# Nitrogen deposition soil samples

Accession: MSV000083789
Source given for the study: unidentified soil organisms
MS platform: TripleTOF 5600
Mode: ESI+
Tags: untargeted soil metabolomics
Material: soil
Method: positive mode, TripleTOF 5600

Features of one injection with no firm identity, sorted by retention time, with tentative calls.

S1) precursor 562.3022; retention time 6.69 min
strong (>30%): 131.050 [C9H7O+] 161.061 [C10H9O2+] 163.076 [C10H11O2+] 179.070 [C10H11O3+] 291.104 [C19H15O3+] 323.128 393.172 443.203
medium (5-30%): 103.053 [C8H7+] 105.070 [C8H9+] 133.066 [C9H9O+] 137.061 [C8H9O2+] 147.045 [C9H7O2+] 162.072 173.079 177.052 199.077 [C13H11O2+] 231.086 [C10H15O6+] 259.077 [C18H11O2+] 260.087 263.111 281.130 301.140 425.182 [C21H29O9+ loss of C9H15N] 425.201 545.244 545.274 [C30H41O9+ loss of NH3] 545.345
Interpretation: [M+NH4]+ of C30H40O9; a weak lead is COc1cc(C(O)C(COC(=O)CC(C)C)Oc2ccc(C=CCOC(=O)CC(C)C)cc2OC)ccc1O or something close to it. Confidence 0.51.
Chance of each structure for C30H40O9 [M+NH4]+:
  COc1cc(C(O)C(COC(=O)CC(C)C)Oc2ccc(C=CCOC(=O)CC(C)C)cc2OC)ccc1O, p=41%
  something else, p=59%

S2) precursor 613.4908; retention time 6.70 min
strong (>30%): 316.226 318.241 318.299 [C18H40NO3+]
medium (5-30%): 280.249 298.281 317.215
weak (<5%): 107.049 [C7H7O+] 113.100 133.065 145.066 163.081 223.130 245.232 280.267 291.187 318.331
Interpretation: Ion formula probably C36H66N2NaO4+. Confidence 0.85.

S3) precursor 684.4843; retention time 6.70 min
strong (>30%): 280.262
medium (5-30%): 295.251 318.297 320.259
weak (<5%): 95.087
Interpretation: Ion formula probably C34H71NO10P+.

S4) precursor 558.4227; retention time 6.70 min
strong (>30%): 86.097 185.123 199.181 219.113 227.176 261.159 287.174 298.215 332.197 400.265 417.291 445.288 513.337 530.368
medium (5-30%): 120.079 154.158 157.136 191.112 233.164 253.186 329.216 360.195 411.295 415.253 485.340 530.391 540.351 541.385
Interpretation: Losses from the precursor: C2H4 to 530.391. Low-mass fragments fit 154.158 C10H20N+, 86.097 C5H12N+. Possible markers: 86.097 (leucine or isoleucine immonium). No confident formula. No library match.

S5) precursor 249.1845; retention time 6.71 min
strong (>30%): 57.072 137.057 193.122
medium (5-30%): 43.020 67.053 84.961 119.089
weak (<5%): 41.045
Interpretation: The ion is C16H25O2+. This scan alone may not settle the call.

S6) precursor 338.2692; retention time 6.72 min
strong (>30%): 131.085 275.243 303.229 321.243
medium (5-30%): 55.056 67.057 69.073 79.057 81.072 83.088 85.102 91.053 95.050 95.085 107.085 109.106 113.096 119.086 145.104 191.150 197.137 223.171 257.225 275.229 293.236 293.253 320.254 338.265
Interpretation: The ion is C20H36NO3+. This scan alone may not settle the call.

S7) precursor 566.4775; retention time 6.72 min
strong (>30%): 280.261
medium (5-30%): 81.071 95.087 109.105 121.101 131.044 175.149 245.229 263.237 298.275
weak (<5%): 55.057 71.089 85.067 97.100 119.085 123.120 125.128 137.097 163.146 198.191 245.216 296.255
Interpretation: Ion formula probably C34H64NO5+. This scan alone may not settle the call.

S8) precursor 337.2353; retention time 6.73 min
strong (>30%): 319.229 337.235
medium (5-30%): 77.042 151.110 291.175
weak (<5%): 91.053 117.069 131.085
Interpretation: Ion formula probably C18H34NaO4+. This scan alone may not settle the call.
